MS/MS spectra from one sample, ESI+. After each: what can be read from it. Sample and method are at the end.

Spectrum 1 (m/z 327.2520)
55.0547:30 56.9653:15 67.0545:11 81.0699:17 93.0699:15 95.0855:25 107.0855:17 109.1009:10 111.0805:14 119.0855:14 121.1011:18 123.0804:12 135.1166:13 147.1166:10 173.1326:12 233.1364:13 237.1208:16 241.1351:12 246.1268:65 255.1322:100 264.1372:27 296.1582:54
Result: Ion C19H35O4+, likely [M+H]+ of C19H34O4; structure open. Much of the strong signal is not assigned to this ion. Eluted at 6.1 min.

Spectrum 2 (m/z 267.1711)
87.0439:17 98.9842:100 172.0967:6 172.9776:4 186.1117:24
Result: Tentatively Tributyl phosphate, CCCCOP(=O)(OCCCC)OCCCC (C12H27O4P, [M+H]+). Class: Organic phosphoric acids and derivatives. Eluted at 6.2 min.
Annotated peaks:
m/z 98.9842 H4O4P+
Ranked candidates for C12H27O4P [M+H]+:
Tributyl phosphate, CCCCOP(=O)(OCCCC)OCCCC: 0.54
Triisobutyl phosphate, CC(C)COP(=O)(OCC(C)C)OCC(C)C: 0.04
not listed: 0.42

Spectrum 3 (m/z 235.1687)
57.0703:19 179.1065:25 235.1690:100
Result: [M+H]+ of C15H22O2, probably 3,5-Ditert-butyl-4-hydroxybenzaldehyde, CC(C)(C)c1cc(C=O)cc(C(C)(C)C)c1O. Eluted at 6.3 min.
Annotated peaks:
m/z 235.1690 precursor
m/z 179.1065 C11H15O2+ (*c1cc(C=O)cc(C(C)(C)C)c1O)
m/z 57.0703 C4H9+ (*C(C)(C)C)
Ranked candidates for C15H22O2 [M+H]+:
3,5-Ditert-butyl-4-hydroxybenzaldehyde, CC(C)(C)c1cc(C=O)cc(C(C)(C)C)c1O: 0.88
3,5-Di-tert-butylsalicylaldehyde, CC(C)(C)c1cc(C=O)c(O)c(C(C)(C)C)c1: 0.06
not listed: 0.06

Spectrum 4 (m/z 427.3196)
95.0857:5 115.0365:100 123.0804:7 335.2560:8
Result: Ion formula probably C28H43O3+. This spectrum alone may not be enough to confirm it. Eluted at 6.3 min.

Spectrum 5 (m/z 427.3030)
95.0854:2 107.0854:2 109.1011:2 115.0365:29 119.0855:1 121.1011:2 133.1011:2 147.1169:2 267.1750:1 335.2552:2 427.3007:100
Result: Ion C22H44NaO6+, likely [M+Na]+ of C22H44O6; structure open. A better scan would help confirm this. Eluted at 6.3 min.
Annotated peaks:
m/z 427.3007 precursor
m/z 335.2552 C19H36NaO3+
m/z 147.1169 C11H15+
m/z 133.1011 C10H13+
m/z 121.1011 C9H13+
m/z 119.0855 C9H11+
m/z 115.0365 C3H8NaO3+
m/z 109.1011 C8H13+
m/z 107.0854 C8H11+
m/z 95.0854 C7H11+

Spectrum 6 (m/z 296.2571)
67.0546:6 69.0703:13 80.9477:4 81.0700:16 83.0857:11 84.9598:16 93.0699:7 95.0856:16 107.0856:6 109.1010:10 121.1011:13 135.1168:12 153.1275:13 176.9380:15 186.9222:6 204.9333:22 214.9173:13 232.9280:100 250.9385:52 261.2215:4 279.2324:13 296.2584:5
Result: Small ions: 153.1275 C10H17O+, 135.1168 C10H15+, 121.1011 C9H13+, 109.1010 C8H13+, 107.0856 C8H11+, 95.0856 C7H11+, 93.0699 C7H9+, 83.0857 C6H11+, 81.0700 C6H9+, 69.0703 C5H9+, 67.0546 C5H7+. No confident formula. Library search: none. Eluted at 6.3 min.

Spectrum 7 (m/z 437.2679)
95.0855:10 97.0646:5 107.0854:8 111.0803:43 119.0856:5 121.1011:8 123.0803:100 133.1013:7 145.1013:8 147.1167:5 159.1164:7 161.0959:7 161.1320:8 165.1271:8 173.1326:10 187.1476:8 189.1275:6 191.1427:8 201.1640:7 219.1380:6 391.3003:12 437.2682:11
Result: Ion formula probably C28H37O4+. Eluted at 6.3 min.
Annotated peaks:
m/z 437.2682 precursor
m/z 219.1380 C14H19O2+
m/z 201.1640 C15H21+
m/z 191.1427 C13H19O+
m/z 189.1275 C13H17O+
m/z 187.1476 C14H19+
m/z 173.1326 C13H17+
m/z 165.1271 C11H17O+
m/z 161.1320 C12H17+
m/z 161.0959 C11H13O+
m/z 159.1164 C12H15+
m/z 147.1167 C11H15+
m/z 145.1013 C11H13+
m/z 133.1013 C10H13+
m/z 123.0803 C8H11O+
m/z 121.1011 C9H13+
m/z 119.0856 C9H11+
m/z 111.0803 C7H11O+
m/z 107.0854 C8H11+
m/z 97.0646 C6H9O+
m/z 95.0855 C7H11+
Ranked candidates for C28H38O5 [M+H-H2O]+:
Jaborosalactone A, CC1=C(CO)C(=O)OC(C(C)C2CCC3C4CC5OC56CC=CC(=O)C6(C)C4CCC23C)C1: 0.14
not listed: 0.86

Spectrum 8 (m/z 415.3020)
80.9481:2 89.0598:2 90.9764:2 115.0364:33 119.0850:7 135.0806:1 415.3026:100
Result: Ion C21H44NaO6+, likely [M+Na]+ of C21H44O6; structure open. This ion alone may not settle the call. Eluted at 6.3 min.
Annotated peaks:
m/z 415.3026 precursor
m/z 135.0806 C9H11O+
m/z 119.0850 C9H11+
m/z 115.0364 C3H8NaO3+

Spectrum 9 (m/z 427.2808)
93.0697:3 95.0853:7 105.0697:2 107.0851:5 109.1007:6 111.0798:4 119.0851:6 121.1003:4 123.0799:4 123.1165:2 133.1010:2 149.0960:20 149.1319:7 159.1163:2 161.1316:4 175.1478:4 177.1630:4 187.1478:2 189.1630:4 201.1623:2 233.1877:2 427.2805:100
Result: Ion formula probably C25H40NaO4+. Eluted at 6.4 min.
Annotated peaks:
m/z 427.2805 precursor
m/z 233.1877 C14H26NaO+
m/z 189.1630 C14H21+
m/z 187.1478 C14H19+
m/z 177.1630 C13H21+
m/z 175.1478 C13H19+
m/z 161.1316 C12H17+
m/z 159.1163 C12H15+
m/z 149.1319 C11H17+
m/z 149.0960 C10H13O+
m/z 133.1010 C10H13+
m/z 123.1165 C9H15+
m/z 123.0799 C8H11O+
m/z 121.1003 C9H13+
m/z 119.0851 C9H11+
m/z 111.0798 C7H11O+
m/z 109.1007 C8H13+
m/z 107.0851 C8H11+
m/z 105.0697 C8H9+
m/z 95.0853 C7H11+
m/z 93.0697 C7H9+

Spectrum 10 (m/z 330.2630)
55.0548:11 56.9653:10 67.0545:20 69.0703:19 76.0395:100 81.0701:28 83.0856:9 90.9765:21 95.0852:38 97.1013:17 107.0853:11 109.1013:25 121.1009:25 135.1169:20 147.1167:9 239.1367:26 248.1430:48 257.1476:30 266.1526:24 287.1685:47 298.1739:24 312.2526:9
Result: Ion C18H36NO4+, likely [M+H]+ of C18H35NO4; structure open. Class: Carboxylic acids and derivatives. Eluted at 6.4 min.
Annotated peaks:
m/z 312.2526 C18H34NO3+
m/z 147.1167 C11H15+
m/z 135.1169 C10H15+
m/z 121.1009 C9H13+
m/z 109.1013 C8H13+
m/z 107.0853 C8H11+
m/z 97.1013 C7H13+
m/z 95.0852 C7H11+
m/z 83.0856 C6H11+
m/z 81.0701 C6H9+
m/z 76.0395 C2H6NO2+
m/z 69.0703 C5H9+
m/z 67.0545 C5H7+
m/z 55.0548 C4H7+
Ranked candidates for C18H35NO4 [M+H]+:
3-hydroxyhexadecanoyl glycine, CCCCCCCCCCCCCC(O)CC(=O)NCC(=O)O: 0.10
not listed: 0.90

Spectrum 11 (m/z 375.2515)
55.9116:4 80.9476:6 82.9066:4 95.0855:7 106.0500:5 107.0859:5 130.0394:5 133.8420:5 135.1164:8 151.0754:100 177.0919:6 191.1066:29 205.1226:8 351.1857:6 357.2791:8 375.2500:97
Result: Ranked ion formulas (unconfirmed): C23H35O4+, score 0.61. Top candidate: [M+H]+ of C23H34O4. Assuming C23H35O4+: fragments: 205.1226 C13H17O2+, 191.1066 C12H15O2+, 177.0919 C11H13O2+, 151.0754 C9H11O2+, 135.1164 C10H15+, 107.0859 C8H11+, 95.0855 C7H11+. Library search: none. Eluted at 6.5 min.

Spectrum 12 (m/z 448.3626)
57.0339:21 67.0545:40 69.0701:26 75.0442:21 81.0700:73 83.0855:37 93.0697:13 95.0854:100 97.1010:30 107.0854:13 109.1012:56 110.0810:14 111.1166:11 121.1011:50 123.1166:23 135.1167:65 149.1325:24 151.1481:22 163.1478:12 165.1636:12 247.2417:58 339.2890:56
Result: [M+NH4]+ of C24H46O6; a weak lead is Diglyceryl monooleate, CCCCCCCCC=CCCCCCCCC(=O)OCC(O)COCC(O)CO or something close to it. Eluted at 6.5 min.
Annotated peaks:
m/z 339.2890 C21H39O3+
m/z 165.1636 C12H21+
m/z 163.1478 C12H19+
m/z 151.1481 C11H19+
m/z 149.1325 C11H17+
m/z 135.1167 C10H15+
m/z 123.1166 C9H15+
m/z 121.1011 C9H13+
m/z 111.1166 C8H15+
m/z 109.1012 C8H13+
m/z 107.0854 C8H11+
m/z 97.1010 C7H13+
m/z 95.0854 C7H11+
m/z 93.0697 C7H9+
m/z 83.0855 C6H11+
m/z 81.0700 C6H9+
m/z 75.0442 C3H7O2+
m/z 69.0701 C5H9+
m/z 67.0545 C5H7+
m/z 57.0339 C3H5O+
Ranked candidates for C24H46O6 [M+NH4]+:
Diglyceryl monooleate, CCCCCCCCC=CCCCCCCCC(=O)OCC(O)COCC(O)CO: 0.28
[2-(2,3-dihydroxypropoxy)-3-hydroxypropyl] octadec-9-enoate, CCCCCCCCC=CCCCCCCCC(=O)OCC(CO)OCC(O)CO: 0.09
CCCCCCCCC=CCCCCCCCC(=O)OC(CO)COCC(O)CO: 0.06
not listed: 0.57

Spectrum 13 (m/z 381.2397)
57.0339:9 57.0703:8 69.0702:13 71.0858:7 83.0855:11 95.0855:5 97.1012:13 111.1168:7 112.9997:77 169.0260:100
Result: Ion formula probably C18H38O6P+. This ion alone may not settle the call. Eluted at 6.5 min.
Annotated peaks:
m/z 169.0260 C4H10O5P+
m/z 112.9997 CH6O4P+
m/z 111.1168 C8H15+
m/z 97.1012 C7H13+
m/z 95.0855 C7H11+
m/z 83.0855 C6H11+
m/z 71.0858 C5H11+
m/z 69.0702 C5H9+
m/z 57.0703 C4H9+
m/z 57.0339 C3H5O+

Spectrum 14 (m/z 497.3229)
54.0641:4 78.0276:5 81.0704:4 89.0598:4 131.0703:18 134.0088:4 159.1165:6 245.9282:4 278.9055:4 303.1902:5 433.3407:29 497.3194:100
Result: Small ions: 159.1165 C12H15+, 131.0703 C6H11O3+, 89.0598 C4H9O2+, 81.0704 C6H9+. Ranked ion formulas (unconfirmed): C26H45N2O7+, score 0.10. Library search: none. Eluted at 6.6 min.

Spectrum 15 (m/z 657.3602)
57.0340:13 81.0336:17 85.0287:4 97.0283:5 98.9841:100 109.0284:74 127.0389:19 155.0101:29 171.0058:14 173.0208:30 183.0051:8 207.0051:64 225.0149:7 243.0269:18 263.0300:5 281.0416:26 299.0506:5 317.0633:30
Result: Small ions: 127.0389 C6H7O3+, 109.0284 C6H5O2+, 81.0336 C5H5O+, 57.0340 C3H5O+. Ranked ion formulas (unconfirmed): C30H58O13P+, score 0.22. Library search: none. Eluted at 6.6 min.

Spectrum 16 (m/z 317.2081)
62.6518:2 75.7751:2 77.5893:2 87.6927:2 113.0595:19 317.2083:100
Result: Ion C18H30NaO3+, likely [M+Na]+ of C18H30O3; structure open. Class: Fatty Acyls. This ion alone may not settle the call. Eluted at 6.6 min.
Annotated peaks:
m/z 317.2083 precursor
m/z 113.0595 C6H9O2+

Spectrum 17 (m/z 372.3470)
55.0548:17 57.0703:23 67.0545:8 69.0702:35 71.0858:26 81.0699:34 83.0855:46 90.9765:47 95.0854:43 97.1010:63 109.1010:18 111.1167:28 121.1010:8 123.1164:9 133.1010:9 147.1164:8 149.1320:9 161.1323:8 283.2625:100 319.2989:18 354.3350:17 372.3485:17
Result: Ion C22H46NO3+, likely [M+NH4]+ of C22H42O3; structure open. Eluted at 6.6 min.
Annotated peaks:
m/z 372.3485 precursor
m/z 354.3350 C22H44NO2+
m/z 319.2989 C22H39O+
m/z 283.2625 C18H35O2+
m/z 161.1323 C12H17+
m/z 149.1320 C11H17+
m/z 147.1164 C11H15+
m/z 133.1010 C10H13+
m/z 123.1164 C9H15+
m/z 121.1010 C9H13+
m/z 111.1167 C8H15+
m/z 109.1010 C8H13+
m/z 97.1010 C7H13+
m/z 95.0854 C7H11+
m/z 83.0855 C6H11+
m/z 81.0699 C6H9+
m/z 71.0858 C5H11+
m/z 69.0702 C5H9+
m/z 67.0545 C5H7+
m/z 57.0703 C4H9+
m/z 55.0548 C4H7+
Ranked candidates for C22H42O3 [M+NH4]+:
6-heptadecyl-4-hydroxyoxan-2-one, CCCCCCCCCCCCCCCCCC1CC(O)CC(=O)O1: 0.10
not listed: 0.90

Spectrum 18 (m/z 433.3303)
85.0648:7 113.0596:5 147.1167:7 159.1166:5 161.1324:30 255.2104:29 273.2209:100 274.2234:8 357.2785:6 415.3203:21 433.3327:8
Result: [M+H]+ of C27H44O4; a weak lead is Barbourgenin, CC1C2C(CC3C4CCC5CC(O)CCC5(C)C4CCC32C)OC12CCC(CO)CO2 or something close to it. Eluted at 6.7 min.
Annotated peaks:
m/z 433.3327 precursor
m/z 415.3203 C27H43O3+
m/z 357.2785 C24H37O2+
m/z 273.2209 C19H29O+
m/z 255.2104 C19H27+
m/z 161.1324 C12H17+
m/z 159.1166 C12H15+
m/z 147.1167 C11H15+
m/z 113.0596 C6H9O2+
m/z 85.0648 C5H9O+

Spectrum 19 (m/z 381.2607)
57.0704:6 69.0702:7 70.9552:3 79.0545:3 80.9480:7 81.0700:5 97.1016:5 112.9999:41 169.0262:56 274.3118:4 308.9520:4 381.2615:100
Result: Ion formula probably C20H38NaO5+. This ion alone may not settle the call. Eluted at 6.7 min.

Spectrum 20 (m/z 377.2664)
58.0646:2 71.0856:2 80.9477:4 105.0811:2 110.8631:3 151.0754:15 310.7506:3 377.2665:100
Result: Tentatively 9'-Carboxy-gamma-chromanol, Cc1c(O)cc2c(c1C)OC(C)(CCCC(C)CCCC(C)C(=O)O)CC2 (C23H36O4, [M+H]+). A better scan would help confirm this. Eluted at 6.7 min.
Annotated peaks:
m/z 377.2665 precursor
m/z 151.0754 C9H11O2+
m/z 71.0856 C5H11+
Ranked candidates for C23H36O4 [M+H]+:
9'-Carboxy-gamma-chromanol, Cc1c(O)cc2c(c1C)OC(C)(CCCC(C)CCCC(C)C(=O)O)CC2: 0.56
not listed: 0.44

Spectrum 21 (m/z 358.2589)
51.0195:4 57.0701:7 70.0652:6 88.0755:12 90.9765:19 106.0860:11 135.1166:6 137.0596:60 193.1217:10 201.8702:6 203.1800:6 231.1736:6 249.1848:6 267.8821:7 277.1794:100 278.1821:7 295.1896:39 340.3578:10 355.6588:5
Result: [M+NH4]+ of C19H32O5; a weak lead is COC(=O)CCCCCCCCCCC1(OC)OC(=O)C(C)=C1C or something close to it. Eluted at 6.8 min.
Annotated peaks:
m/z 295.1896 C17H27O4+
m/z 277.1794 C17H25O3+
m/z 249.1848 C16H25O2+
m/z 231.1736 C16H23O+
m/z 193.1217 C12H17O2+
m/z 137.0596 C8H9O2+
m/z 135.1166 C10H15+
m/z 57.0701 C4H9+
Ranked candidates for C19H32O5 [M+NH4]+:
COC(=O)CCCCCCCCCCC1(OC)OC(=O)C(C)=C1C: 0.57
COC1(OC)CC(=O)C(CCCCCCCCCCO)=C(C)C1=O: 0.04
not listed: 0.39

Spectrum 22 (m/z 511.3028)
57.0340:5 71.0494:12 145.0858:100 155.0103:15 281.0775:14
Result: Ion formula probably C24H48O9P+. Eluted at 6.8 min.
Annotated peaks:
m/z 281.0775 C10H18O7P+
m/z 155.0103 C3H8O5P+
m/z 145.0858 C7H13O3+
m/z 71.0494 C4H7O+
m/z 57.0340 C3H5O+

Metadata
Organism: Mus musculus
Instrument: Q Exactive
Preparation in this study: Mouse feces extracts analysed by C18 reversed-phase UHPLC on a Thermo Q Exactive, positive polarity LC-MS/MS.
Sample metadata: material: feces; genotype: wild type; medium: normal chow diet
Title: SEED - Fpr1
